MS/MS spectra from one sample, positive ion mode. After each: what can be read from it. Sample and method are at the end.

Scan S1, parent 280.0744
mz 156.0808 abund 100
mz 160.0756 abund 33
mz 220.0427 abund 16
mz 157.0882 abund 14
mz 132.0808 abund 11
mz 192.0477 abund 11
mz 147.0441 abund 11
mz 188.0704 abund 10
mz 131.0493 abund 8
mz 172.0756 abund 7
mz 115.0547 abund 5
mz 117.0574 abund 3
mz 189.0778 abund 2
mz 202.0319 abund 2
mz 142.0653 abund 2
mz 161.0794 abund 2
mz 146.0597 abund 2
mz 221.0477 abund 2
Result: Ion formula probably C12H14N3O3S+. It comes off at 605 s.

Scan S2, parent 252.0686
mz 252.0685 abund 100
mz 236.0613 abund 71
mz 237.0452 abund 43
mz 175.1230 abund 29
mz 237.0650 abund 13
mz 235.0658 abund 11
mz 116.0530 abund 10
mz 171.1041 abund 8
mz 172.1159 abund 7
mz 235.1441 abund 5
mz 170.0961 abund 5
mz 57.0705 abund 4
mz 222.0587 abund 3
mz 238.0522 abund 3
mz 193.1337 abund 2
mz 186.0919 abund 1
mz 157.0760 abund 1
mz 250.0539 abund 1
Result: Fragments: 238.0522 C11H12NO3S+, 222.0587 C11H12NO2S+, 116.0530 C5H10NS+, 57.0705 C4H9+. Likely formula C12H13NO3S ([M+H]+, ion C12H14NO3S+). It comes off at 598 s.

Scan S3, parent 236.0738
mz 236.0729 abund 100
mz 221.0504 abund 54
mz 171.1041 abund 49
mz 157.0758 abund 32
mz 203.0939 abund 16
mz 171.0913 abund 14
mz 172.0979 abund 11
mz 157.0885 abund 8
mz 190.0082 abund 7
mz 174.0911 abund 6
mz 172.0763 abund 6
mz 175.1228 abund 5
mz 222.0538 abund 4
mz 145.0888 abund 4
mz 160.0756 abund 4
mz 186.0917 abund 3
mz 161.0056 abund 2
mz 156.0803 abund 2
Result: Tentatively 5-(dimethylamino)naphthalene-1-sulfinic acid, CN(C)c1cccc2c(S(=O)O)cccc12 or a related isomer (C12H13NO2S, [M+H]+). It comes off at 603 s.
Ranked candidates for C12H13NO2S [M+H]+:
5-(dimethylamino)naphthalene-1-sulfinic acid, CN(C)c1cccc2c(S(=O)O)cccc12 26%
something else 74%

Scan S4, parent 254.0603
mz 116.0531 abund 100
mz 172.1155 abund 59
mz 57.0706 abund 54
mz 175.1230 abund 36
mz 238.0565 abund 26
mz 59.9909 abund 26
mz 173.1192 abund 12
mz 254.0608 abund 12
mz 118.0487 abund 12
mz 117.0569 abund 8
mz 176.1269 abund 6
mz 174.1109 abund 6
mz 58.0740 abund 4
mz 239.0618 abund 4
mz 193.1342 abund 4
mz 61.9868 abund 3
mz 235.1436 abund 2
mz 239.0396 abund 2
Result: Small ions: 118.0487 C4H8NO3+, 57.0706 C4H9+. Formula: undetermined. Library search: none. It comes off at 604 s.

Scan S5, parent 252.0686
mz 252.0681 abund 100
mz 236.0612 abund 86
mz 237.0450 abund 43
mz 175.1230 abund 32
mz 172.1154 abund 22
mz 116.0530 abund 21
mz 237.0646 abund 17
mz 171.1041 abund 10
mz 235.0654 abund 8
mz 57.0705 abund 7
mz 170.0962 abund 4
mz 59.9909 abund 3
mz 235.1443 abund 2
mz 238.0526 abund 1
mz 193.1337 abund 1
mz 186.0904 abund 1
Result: Main product ions: 116.0530 C5H10NS+, 57.0705 C4H9+. Likely formula C12H13NO3S ([M+H]+, ion C12H14NO3S+). It comes off at 599 s.

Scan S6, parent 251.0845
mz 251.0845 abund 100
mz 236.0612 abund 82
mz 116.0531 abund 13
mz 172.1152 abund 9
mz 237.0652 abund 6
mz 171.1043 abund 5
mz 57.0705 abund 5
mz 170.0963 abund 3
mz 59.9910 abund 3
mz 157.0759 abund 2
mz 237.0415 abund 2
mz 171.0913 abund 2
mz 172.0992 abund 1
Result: [M+H]+ of C12H14N2O2S, probably Dansylamide, CN(C)c1cccc2c(S(N)(=O)=O)cccc12. Likely class: Naphthalenes. It comes off at 606 s.
Ranked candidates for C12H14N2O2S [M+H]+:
Dansylamide, CN(C)c1cccc2c(S(N)(=O)=O)cccc12 75%
something else 25%

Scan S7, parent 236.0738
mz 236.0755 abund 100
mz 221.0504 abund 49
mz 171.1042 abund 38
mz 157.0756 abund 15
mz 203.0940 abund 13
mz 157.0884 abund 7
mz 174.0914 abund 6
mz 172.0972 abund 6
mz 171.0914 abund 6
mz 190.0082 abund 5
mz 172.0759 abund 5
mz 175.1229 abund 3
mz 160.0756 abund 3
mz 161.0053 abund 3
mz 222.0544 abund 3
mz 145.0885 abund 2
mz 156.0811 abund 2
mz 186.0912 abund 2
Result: Tentatively 5-(dimethylamino)naphthalene-1-sulfinic acid, CN(C)c1cccc2c(S(=O)O)cccc12 or a related isomer (C12H13NO2S, [M+H]+). It comes off at 600 s.
Ranked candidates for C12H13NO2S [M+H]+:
5-(dimethylamino)naphthalene-1-sulfinic acid, CN(C)c1cccc2c(S(=O)O)cccc12 27%
something else 73%

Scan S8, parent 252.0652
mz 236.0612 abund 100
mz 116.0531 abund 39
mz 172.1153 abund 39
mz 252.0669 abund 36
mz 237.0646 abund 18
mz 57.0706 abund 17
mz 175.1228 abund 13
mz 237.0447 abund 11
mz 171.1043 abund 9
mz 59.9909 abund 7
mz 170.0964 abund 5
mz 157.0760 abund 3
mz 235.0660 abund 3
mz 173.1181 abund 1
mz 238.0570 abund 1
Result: Ion formula probably C15H10NO3+. Another ion of the same compound would help confirm this. It comes off at 602 s.

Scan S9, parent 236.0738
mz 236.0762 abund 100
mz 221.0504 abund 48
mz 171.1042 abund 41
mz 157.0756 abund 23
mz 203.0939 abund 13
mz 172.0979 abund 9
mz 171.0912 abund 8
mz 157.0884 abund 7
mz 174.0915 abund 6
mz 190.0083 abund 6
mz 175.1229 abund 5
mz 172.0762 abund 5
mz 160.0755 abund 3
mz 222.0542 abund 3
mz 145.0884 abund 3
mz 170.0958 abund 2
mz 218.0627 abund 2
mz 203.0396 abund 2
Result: Main product ions: 218.0627 C12H12NOS+, 172.0762 C11H10NO+, 160.0755 C10H10NO+. Tentatively 5-(dimethylamino)naphthalene-1-sulfinic acid, CN(C)c1cccc2c(S(=O)O)cccc12 or a related isomer (C12H13NO2S, [M+H]+). It comes off at 602 s.
Ranked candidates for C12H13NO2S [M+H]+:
5-(dimethylamino)naphthalene-1-sulfinic acid, CN(C)c1cccc2c(S(=O)O)cccc12 27%
something else 73%

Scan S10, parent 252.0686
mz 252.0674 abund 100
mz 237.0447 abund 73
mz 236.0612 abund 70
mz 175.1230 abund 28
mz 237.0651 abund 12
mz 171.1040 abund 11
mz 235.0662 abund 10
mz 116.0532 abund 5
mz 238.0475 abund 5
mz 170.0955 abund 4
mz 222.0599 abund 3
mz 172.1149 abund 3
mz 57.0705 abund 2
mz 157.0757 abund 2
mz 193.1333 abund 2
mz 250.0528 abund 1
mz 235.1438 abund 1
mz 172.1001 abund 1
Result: Likely formula C12H13NO3S ([M+H]+, ion C12H14NO3S+). It comes off at 596 s.

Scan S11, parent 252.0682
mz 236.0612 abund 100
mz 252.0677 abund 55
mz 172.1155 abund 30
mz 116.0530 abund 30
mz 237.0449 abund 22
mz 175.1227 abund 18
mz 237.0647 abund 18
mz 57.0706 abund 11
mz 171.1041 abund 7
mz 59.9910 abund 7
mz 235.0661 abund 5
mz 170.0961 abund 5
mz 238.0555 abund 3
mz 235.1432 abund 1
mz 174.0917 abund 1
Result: Ion formula C12H14NO3S+; adduct and structure open. This scan alone may not settle the call. It comes off at 600 s.

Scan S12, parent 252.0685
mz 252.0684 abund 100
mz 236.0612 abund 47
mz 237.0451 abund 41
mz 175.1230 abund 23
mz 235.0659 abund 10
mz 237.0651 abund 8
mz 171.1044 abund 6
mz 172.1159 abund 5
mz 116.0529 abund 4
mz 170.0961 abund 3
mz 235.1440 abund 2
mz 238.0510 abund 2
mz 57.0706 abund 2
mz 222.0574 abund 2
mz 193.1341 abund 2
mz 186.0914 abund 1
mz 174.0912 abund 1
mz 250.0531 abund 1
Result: Peaks explained: 116.0529 C5H10NS+, 57.0706 C4H9+. Likely formula C12H13NO3S ([M+H]+, ion C12H14NO3S+). It comes off at 597 s.

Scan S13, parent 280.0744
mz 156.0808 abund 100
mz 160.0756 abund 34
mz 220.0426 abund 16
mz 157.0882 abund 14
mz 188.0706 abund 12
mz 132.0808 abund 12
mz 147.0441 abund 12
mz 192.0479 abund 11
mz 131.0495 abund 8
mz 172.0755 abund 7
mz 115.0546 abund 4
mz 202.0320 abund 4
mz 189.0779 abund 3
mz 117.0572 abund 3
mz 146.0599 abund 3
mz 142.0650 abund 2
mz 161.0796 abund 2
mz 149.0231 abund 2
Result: Ion formula probably C12H14N3O3S+. It comes off at 604 s.

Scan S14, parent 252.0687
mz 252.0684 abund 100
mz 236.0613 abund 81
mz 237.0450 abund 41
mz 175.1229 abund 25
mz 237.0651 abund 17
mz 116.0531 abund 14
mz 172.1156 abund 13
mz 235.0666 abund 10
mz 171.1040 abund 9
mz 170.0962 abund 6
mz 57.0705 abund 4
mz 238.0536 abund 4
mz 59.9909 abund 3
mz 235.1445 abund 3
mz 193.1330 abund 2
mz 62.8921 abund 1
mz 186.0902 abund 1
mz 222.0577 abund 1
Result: Fragment formulas: 238.0536 C11H12NO3S+, 116.0531 C5H10NS+, 57.0705 C4H9+. Likely formula C12H13NO3S ([M+H]+, ion C12H14NO3S+). It comes off at 598 s.

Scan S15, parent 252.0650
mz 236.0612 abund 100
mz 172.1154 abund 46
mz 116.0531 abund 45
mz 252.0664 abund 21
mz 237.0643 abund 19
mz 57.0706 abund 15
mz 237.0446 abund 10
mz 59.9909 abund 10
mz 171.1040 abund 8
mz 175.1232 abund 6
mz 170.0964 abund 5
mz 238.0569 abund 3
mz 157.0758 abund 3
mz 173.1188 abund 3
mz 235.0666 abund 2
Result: Ion formula probably C15H10NO3+. Another ion of the same compound would help confirm this. It comes off at 603 s.

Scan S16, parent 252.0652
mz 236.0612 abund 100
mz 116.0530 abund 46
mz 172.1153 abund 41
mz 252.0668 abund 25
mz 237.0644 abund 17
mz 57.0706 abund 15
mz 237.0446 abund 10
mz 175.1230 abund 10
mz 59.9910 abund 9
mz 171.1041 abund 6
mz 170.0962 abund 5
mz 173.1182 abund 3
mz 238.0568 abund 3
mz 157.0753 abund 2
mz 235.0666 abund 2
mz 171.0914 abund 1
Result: Ion formula probably C15H10NO3+. Another ion of the same compound would help confirm this. It comes off at 602 s.

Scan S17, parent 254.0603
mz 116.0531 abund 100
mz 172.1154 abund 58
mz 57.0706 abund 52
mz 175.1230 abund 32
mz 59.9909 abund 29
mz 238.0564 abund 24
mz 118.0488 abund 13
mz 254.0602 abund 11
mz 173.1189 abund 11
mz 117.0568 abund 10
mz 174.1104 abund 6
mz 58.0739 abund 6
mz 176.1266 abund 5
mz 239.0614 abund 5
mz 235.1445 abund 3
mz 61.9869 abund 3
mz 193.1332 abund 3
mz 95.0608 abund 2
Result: Small ions: 118.0488 C4H8NO3+, 57.0706 C4H9+. Formula: undetermined. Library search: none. It comes off at 605 s.

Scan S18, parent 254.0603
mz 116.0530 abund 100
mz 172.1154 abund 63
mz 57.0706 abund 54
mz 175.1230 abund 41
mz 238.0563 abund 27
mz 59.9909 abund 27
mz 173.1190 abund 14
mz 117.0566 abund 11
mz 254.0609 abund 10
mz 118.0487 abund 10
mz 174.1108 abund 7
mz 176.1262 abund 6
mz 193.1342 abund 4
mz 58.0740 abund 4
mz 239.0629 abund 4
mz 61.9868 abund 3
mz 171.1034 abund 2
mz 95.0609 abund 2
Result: Small ions: 118.0487 C4H8NO3+, 57.0706 C4H9+. Formula: undetermined. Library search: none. It comes off at 604 s.

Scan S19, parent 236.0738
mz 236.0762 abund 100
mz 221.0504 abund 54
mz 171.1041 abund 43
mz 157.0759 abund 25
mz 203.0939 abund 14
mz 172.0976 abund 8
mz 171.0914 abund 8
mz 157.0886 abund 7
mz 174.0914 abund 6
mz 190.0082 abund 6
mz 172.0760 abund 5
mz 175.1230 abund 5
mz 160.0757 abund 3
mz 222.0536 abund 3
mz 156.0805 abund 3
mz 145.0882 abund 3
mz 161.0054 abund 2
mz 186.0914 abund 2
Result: Fragment formulas: 172.0760 C11H10NO+, 161.0054 C9H5OS+, 160.0757 C10H10NO+, 156.0805 C11H10N+. Tentatively 5-(dimethylamino)naphthalene-1-sulfinic acid, CN(C)c1cccc2c(S(=O)O)cccc12 or a related isomer (C12H13NO2S, [M+H]+). It comes off at 602 s.
Ranked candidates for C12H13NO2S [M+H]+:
5-(dimethylamino)naphthalene-1-sulfinic acid, CN(C)c1cccc2c(S(=O)O)cccc12 27%
something else 73%

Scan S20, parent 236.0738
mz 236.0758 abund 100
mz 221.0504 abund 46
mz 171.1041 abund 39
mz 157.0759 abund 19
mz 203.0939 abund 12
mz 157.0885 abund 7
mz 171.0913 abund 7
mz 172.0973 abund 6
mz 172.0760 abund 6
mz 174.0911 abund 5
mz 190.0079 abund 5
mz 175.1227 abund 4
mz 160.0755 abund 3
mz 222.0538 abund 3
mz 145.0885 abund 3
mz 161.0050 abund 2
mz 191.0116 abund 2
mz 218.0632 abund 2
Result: Tentatively 5-(dimethylamino)naphthalene-1-sulfinic acid, CN(C)c1cccc2c(S(=O)O)cccc12 or a related isomer (C12H13NO2S, [M+H]+). It comes off at 601 s.
Ranked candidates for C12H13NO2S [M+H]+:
5-(dimethylamino)naphthalene-1-sulfinic acid, CN(C)c1cccc2c(S(=O)O)cccc12 26%
something else 74%

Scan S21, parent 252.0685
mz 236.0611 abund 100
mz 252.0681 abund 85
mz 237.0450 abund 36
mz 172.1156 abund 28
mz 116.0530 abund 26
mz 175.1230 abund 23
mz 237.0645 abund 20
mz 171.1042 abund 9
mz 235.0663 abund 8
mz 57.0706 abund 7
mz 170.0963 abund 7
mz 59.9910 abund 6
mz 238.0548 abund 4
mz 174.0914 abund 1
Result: Likely formula C12H13NO3S ([M+H]+, ion C12H14NO3S+). It comes off at 600 s.

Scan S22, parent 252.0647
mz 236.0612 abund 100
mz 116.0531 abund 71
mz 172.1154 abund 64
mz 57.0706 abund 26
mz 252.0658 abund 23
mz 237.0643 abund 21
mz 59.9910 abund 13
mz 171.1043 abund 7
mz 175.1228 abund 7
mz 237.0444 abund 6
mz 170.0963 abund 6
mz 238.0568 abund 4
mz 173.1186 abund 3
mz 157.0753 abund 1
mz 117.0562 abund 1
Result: Ion formula probably C15H10NO3+. Another ion of the same compound would help confirm this. It comes off at 605 s.

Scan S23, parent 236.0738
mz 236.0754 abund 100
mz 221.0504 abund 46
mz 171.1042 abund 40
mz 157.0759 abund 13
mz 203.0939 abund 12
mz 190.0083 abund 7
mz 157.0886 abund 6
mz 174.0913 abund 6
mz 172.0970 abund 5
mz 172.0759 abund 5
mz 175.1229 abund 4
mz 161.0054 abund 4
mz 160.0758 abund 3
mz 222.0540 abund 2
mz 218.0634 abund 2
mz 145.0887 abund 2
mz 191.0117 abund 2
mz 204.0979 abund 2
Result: Tentatively 5-(dimethylamino)naphthalene-1-sulfinic acid, CN(C)c1cccc2c(S(=O)O)cccc12 or a related isomer (C12H13NO2S, [M+H]+). Likely class: Naphthalenes. It comes off at 600 s.
Ranked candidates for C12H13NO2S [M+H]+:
5-(dimethylamino)naphthalene-1-sulfinic acid, CN(C)c1cccc2c(S(=O)O)cccc12 32%
something else 68%

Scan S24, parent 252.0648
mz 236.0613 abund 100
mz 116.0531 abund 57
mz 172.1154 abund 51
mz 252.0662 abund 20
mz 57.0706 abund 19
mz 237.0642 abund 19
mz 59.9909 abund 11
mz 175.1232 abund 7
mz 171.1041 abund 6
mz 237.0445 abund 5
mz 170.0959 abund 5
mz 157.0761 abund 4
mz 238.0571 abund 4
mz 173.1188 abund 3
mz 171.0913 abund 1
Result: Ion formula probably C15H10NO3+. Another ion of the same compound would help confirm this. It comes off at 604 s.

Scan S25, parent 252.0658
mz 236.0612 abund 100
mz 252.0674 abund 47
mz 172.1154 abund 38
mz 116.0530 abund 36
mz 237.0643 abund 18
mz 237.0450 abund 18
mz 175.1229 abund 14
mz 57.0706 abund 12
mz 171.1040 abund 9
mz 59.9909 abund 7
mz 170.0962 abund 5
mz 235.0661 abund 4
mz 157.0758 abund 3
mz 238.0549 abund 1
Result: Ion formula probably C12H14NO3S+. This scan alone may not settle the call. It comes off at 601 s.

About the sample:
Source given for the study: environmental samples
Method: carbonyl derivatization
Material: fracking fluid
Project: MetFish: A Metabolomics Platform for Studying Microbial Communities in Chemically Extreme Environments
